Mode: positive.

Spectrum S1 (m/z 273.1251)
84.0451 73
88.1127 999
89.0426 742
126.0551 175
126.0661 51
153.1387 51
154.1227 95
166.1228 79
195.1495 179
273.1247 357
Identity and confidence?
By mass alone: 153.1387 C9H17N2+, 88.1127 C5H14N+, 84.0451 C4H6NO+. No formula scored well. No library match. Elutes at 0.5 min.

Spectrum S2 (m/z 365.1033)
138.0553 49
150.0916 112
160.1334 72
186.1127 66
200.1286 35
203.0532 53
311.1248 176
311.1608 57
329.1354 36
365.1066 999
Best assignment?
By mass alone: 138.0553 C7H8NO2+. No formula scored well. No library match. Elutes at 0.3 min.

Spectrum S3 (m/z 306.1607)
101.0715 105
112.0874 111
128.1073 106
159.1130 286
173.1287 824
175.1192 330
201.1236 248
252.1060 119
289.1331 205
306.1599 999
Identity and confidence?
By mass alone: 128.1073 C7H14NO+, 101.0715 C4H9N2O+. No formula scored well. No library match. Elutes at 0.4 min.

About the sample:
Organism: Mus musculus
Instrument: Q Exactive
Study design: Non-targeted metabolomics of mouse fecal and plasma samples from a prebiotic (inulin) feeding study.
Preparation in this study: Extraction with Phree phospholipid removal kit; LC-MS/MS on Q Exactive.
Material: feces
Treatment: inulin prebiotic
Extract: Phree phospholipid removal kit
Project: Plasma and Fecal Samples
